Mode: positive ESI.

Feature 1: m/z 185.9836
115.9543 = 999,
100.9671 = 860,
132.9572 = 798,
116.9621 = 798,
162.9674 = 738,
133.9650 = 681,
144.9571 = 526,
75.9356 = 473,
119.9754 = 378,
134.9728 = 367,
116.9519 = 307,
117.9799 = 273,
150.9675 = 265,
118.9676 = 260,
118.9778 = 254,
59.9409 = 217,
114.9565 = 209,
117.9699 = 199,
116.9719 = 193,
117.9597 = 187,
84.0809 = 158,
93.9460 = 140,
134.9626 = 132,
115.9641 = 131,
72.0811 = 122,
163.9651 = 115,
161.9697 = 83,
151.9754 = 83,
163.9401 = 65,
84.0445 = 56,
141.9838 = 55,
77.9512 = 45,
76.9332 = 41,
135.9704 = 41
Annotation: Likely inorganic or metal-containing ion. Estimated probability 0.80. Retention time: 0.2 min.

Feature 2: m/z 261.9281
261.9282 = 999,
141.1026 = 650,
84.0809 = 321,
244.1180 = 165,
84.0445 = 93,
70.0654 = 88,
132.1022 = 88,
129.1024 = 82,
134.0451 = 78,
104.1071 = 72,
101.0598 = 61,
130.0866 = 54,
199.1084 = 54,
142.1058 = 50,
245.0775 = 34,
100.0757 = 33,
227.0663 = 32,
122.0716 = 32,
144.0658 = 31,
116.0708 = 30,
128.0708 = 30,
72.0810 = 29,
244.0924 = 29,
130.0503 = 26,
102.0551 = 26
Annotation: No confident match or formula. Retention time: 0.2 min.

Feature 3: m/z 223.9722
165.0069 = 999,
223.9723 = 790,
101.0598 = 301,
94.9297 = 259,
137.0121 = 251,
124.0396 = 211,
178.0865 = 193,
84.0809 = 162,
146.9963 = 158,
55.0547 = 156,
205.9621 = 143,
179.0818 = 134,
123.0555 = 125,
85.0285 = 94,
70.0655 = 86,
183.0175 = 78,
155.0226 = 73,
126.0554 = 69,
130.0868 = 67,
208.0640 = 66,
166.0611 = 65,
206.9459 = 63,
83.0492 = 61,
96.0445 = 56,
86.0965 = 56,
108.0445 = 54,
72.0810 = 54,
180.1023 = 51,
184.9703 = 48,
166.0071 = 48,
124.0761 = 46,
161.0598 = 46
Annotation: Neutral losses: H2O to 205.9621, C5H7NO3 to 94.9297. Retention time: 0.3 min.

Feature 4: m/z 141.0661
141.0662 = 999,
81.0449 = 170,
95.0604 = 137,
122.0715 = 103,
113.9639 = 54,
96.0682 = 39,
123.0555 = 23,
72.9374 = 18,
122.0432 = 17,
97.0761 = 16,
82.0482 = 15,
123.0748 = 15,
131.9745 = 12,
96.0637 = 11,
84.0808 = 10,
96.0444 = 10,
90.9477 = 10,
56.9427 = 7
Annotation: Likely formula C6H8N2O2 ([M+H]+, ion C6H9N2O2+). Estimated probability 0.71. Retention time: 0.3 min.
Peaks:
141.0662 C6H9N2O2+ (precursor)
123.0555 C6H7N2O+ (H2O lost)
97.0761 C5H9N2+ (CO2 lost)
96.0444 C5H6NO+ (CH3NO lost)
95.0604 C5H7N2+ (CH2O2 lost)
81.0449 C4H5N2+ (C2H4O2 lost)

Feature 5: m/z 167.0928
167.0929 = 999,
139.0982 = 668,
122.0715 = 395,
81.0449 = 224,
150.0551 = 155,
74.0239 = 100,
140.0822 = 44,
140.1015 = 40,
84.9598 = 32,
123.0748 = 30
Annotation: Likely formula C7H10N4O ([M+H]+, ion C7H11N4O+). Estimated probability 0.83. Retention time: 0.3 min.
Peaks:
167.0929 C7H11N4O+ (precursor)
140.0822 C6H10N3O+ (HCN lost)
139.0982 C6H11N4+ (CO lost)
122.0715 C6H8N3+ (CH3NO lost)
81.0449 C4H5N2+ (C3H6N2O lost)
Possible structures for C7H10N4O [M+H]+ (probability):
4-amino-5-formamidomethyl-2-methylpyrimidine, Cc1ncc(CNC=O)c(N)n1: 0.23
something else: 0.77

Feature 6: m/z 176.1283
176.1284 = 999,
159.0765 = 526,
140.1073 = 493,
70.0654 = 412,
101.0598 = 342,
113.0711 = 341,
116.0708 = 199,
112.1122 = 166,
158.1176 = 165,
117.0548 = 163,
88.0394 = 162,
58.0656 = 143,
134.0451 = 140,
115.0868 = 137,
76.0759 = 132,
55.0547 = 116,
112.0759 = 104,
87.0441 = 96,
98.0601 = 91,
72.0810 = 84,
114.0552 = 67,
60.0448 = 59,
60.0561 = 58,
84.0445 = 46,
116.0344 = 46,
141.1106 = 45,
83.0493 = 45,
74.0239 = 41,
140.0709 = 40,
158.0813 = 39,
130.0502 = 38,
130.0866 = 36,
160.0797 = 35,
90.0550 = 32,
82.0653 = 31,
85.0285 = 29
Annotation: Likely formula C8H17NO3 ([M+H]+, ion C8H18NO3+). Estimated probability 0.98. Retention time: 0.3 min.
Peaks:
176.1284 C8H18NO3+ (precursor)
158.1176 C8H16NO2+ (H2O lost)
140.1073 C8H14NO+ (2 H2O lost)
130.0866 C6H12NO2+ (C2H6O lost)
117.0548 C5H9O3+ (C3H9N lost)
116.0708 C5H10NO2+ (C3H8O lost)
114.0552 C5H8NO2+ (C3H10O lost)
112.1122 C7H14N+ (CH2O2 + H2O lost)
112.0759 C6H10NO+ (C2H8O2 lost)
101.0598 C5H9O2+ (C3H9NO lost)
98.0601 C5H8NO+ (C3H10O2 lost)
90.0550 C3H8NO2+ (C5H10O lost)
88.0394 C3H6NO2+ (C5H12O lost)
87.0441 C4H7O2+ (C4H11NO lost)
85.0285 C4H5O2+ (C4H13NO lost)
84.0445 C4H6NO+ (C4H12O2 lost)
83.0493 C5H7O+ (C3H11NO2 lost)
82.0653 C5H8N+ (C3H10O3 lost)
76.0759 C3H10NO+ (C5H8O2 lost)
74.0239 C2H4NO2+ (C6H14O lost)
72.0810 C4H10N+ (C4H8O3 lost)
70.0654 C4H8N+ (C4H10O3 lost)
60.0448 C2H6NO+ (C6H12O2 lost)
58.0656 C3H8N+ (C5H10O3 lost)
55.0547 C4H7+ (C4H11NO3 lost)
Possible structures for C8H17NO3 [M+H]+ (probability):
5-(2-hydroxypropylamino)pentanoic acid, CC(O)CNCCCCC(=O)O: 0.24
5-(3-hydroxypropylamino)pentanoic acid, O=C(O)CCCCNCCCO: 0.04
something else: 0.72

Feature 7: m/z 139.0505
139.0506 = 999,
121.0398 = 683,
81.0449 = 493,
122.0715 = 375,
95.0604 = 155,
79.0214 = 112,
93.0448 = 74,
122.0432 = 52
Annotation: Likely Urocanic acid, O=C(O)C=Cc1cnc[nH]1 (C6H6N2O2, [M+H]+). Estimated probability 0.84. Retention time: 0.3 min.
Peaks:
139.0506 C6H7N2O2+ (precursor)
121.0398 C6H5N2O+ (H2O lost)
95.0604 C5H7N2+ (CO2 lost)
93.0448 C5H5N2+ (CH2O2 lost)
81.0449 C4H5N2+ (C2H2O2 lost)
Possible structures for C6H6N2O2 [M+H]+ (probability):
Urocanic acid, O=C(O)C=Cc1cnc[nH]1: 0.84
something else: 0.16

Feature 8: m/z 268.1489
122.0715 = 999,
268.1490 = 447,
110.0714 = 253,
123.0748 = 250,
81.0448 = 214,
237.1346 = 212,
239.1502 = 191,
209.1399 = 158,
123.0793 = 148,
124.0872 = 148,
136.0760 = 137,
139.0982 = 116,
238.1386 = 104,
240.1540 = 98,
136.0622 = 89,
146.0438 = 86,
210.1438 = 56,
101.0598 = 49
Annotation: Small ions: 139.0982 C6H11N4+, 136.0760 C8H10NO+, 124.0872 C6H10N3+, 122.0715 C6H8N3+, 110.0714 C5H8N3+, 81.0448 C4H5N2+. Retention time: 0.3 min.

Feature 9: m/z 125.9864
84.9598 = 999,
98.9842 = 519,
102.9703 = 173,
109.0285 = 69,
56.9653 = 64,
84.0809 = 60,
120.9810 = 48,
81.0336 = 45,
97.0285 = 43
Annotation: Likely inorganic or metal-containing ion. Estimated probability 0.80. Retention time: 0.3 min.

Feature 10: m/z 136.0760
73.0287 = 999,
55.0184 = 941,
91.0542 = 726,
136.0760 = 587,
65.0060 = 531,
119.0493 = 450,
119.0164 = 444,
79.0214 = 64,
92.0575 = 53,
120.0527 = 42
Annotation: Ion formula C8H10NO+; adduct and structure open. Estimated probability 1.00. Retention time: 0.3 min.
Peaks:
136.0760 C8H10NO+ (precursor)
119.0493 C8H7O+ (NH3 lost)
91.0542 C7H7+ (CH3NO lost)
55.0184 C3H3O+ (C5H7N lost)

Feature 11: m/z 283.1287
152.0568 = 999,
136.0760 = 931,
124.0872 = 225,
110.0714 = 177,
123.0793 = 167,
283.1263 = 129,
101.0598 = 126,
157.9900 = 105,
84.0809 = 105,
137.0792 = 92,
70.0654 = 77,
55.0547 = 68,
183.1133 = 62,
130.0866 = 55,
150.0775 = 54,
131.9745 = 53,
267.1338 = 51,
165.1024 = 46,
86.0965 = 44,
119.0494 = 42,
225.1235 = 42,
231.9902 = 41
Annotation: Best ion formula, uncertain: C13H19N2O5+. Retention time: 0.3 min.

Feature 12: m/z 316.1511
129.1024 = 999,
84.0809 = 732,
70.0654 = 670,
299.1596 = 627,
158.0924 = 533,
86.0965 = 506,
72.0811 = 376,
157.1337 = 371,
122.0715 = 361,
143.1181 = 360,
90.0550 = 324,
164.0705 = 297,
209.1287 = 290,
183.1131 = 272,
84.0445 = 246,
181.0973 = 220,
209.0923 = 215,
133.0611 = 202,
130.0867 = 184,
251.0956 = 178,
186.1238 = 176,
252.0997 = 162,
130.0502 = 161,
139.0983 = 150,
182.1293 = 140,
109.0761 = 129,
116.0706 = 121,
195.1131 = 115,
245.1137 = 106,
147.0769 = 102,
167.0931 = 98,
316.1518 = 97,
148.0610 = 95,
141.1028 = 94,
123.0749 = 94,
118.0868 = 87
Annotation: Small ions: 167.0931 C7H11N4O+, 158.0924 C6H12N3O2+, 157.1337 C8H17N2O+, 148.0610 C5H10NO4+, 147.0769 C5H11N2O3+, 143.1181 C7H15N2O+, 141.1028 C7H13N2O+, 139.0983 C6H11N4+, 130.0867 C6H12NO2+, 130.0502 C5H8NO3+, 129.1024 C6H13N2O+, 122.0715 C6H8N3+, 118.0868 C5H12NO2+, 116.0706 C5H10NO2+, 109.0761 C6H9N2+, 90.0550 C3H8NO2+, 86.0965 C5H12N+, 84.0809 C5H10N+, 84.0445 C4H6NO+, 72.0811 C4H10N+, 70.0654 C4H8N+. Retention time: 0.3 min.

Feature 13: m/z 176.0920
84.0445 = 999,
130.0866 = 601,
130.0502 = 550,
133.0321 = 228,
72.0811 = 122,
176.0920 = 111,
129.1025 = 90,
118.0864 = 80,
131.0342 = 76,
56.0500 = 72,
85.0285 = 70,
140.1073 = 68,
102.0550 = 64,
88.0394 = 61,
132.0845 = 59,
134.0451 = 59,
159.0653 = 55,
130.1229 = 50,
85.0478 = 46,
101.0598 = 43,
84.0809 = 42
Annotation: Likely Poly(gamma-ethyl L-glutamate), CCOC(=O)CCC(N)C(=O)O (C7H13NO4, [M+H]+). Class: Carboxylic acids and derivatives. Estimated probability 0.73. Retention time: 0.4 min.
Peaks:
176.0920 C7H14NO4+ (precursor)
159.0653 C7H11O4+ (NH3 lost)
134.0451 C4H8NO4+ (C3H6 lost)
131.0342 C5H7O4+ (C2H7N lost)
130.0866 C6H12NO2+ (CH2O2 lost)
130.0502 C5H8NO3+ (C2H6O lost)
118.0864 C5H12NO2+ (C2H2O2 lost)
102.0550 C4H8NO2+ (*CCC(N)C(=O)O)
101.0598 C5H9O2+ (*CCC(=O)OCC)
88.0394 C3H6NO2+ (C4H8O2 lost)
85.0285 C4H5O2+ (C3H9NO2 lost)
84.0809 C5H10N+ (C2H4O4 lost)
84.0445 C4H6NO+ (C3H8O3 lost)
72.0811 C4H10N+ (C3H4O4 lost)
56.0500 C3H6N+ (C4H8O4 lost)
Possible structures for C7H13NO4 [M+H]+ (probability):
Poly(gamma-ethyl L-glutamate), CCOC(=O)CCC(N)C(=O)O: 0.73
something else: 0.27

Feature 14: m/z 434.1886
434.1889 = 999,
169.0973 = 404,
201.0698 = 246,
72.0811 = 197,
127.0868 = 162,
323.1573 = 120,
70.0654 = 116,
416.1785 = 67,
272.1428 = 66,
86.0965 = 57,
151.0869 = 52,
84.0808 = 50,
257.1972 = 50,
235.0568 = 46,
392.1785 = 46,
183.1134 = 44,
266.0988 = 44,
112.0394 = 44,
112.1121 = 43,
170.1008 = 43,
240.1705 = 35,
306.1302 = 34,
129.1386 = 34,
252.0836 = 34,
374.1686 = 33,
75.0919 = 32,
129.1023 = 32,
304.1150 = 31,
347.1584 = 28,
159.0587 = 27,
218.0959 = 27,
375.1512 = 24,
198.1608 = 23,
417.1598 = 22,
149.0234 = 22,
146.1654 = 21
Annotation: Likely formula C17H31N5O4S2 ([M+H]+, ion C17H32N5O4S2+). Estimated probability 0.86. Retention time: 0.4 min.
Peaks:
434.1889 C17H32N5O4S2+ (precursor)
416.1785 C17H30N5O3S2+ (H2O lost)
392.1785 C15H30N5O3S2+ (C2H2O lost)
374.1686 C15H28N5O2S2+ (C2H4O2 lost)
347.1584 C14H27N4O2S2+ (C3H5NO2 lost)
323.1573 C12H27N4O2S2+ (C5H5NO2 lost)
306.1302 C12H24N3O2S2+ (C5H8N2O2 lost)
304.1150 C12H22N3O2S2+ (C5H10N2O2 lost)
272.1428 C12H22N3O2S+ (C5H10N2O2S lost)
266.0988 C9H20N3O2S2+ (C8H12N2O2 lost)
257.1972 C12H25N4O2+ (C5H7NO2S2 lost)
240.1705 C12H22N3O2+ (C5H10N2O2S2 lost)
235.0568 C8H15N2O2S2+ (C9H17N3O2 lost)
198.1608 C10H20N3O+
183.1134 C9H15N2O2+
169.0973 C8H13N2O2+
159.0587 C6H11N2OS+
151.0869 C8H11N2O+
149.0234 C8H5O3+
146.1654 C7H20N3+
129.1386 C7H17N2+
129.1023 C6H13N2O+
127.0868 C6H11N2O+
112.1121 C7H14N+
112.0394 C5H6NO2+
86.0965 C5H12N+
84.0808 C5H10N+
75.0919 C3H11N2+
72.0811 C4H10N+
70.0654 C4H8N+

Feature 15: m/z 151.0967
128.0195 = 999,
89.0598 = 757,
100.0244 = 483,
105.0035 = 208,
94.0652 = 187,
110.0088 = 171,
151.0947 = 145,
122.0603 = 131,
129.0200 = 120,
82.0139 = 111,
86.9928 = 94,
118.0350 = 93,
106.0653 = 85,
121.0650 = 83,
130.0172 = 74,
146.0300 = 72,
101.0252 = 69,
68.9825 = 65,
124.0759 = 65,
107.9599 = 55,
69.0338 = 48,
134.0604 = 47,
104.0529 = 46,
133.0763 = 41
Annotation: Ion formula C6H15O4+; adduct and structure open. Retention time: 0.4 min.

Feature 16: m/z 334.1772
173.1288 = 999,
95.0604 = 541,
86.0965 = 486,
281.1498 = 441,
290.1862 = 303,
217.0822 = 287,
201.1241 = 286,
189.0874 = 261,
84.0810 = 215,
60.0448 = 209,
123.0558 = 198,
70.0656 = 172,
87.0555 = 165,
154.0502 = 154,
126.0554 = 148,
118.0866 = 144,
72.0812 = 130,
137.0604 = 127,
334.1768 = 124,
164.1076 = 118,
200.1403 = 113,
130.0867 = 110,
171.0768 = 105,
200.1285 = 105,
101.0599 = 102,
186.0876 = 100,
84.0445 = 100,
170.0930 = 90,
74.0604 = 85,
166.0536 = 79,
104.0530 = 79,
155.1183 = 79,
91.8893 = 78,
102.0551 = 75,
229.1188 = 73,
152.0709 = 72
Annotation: Small ions: 173.1288 C8H17N2O2+, 171.0768 C7H11N2O3+, 170.0930 C7H12N3O2+, 164.1076 C10H14NO+, 155.1183 C8H15N2O+, 154.0502 C7H8NO3+, 152.0709 C8H10NO2+, 137.0604 C8H9O2+, 130.0867 C6H12NO2+, 126.0554 C6H8NO2+, 123.0558 C6H7N2O+, 118.0866 C5H12NO2+, 102.0551 C4H8NO2+, 101.0599 C5H9O2+, 95.0604 C5H7N2+, 87.0555 C3H7N2O+, 86.0965 C5H12N+, 84.0810 C5H10N+, 84.0445 C4H6NO+, 74.0604 C3H8NO+, 72.0812 C4H10N+, 70.0656 C4H8N+, 60.0448 C2H6NO+. Retention time: 0.4 min.
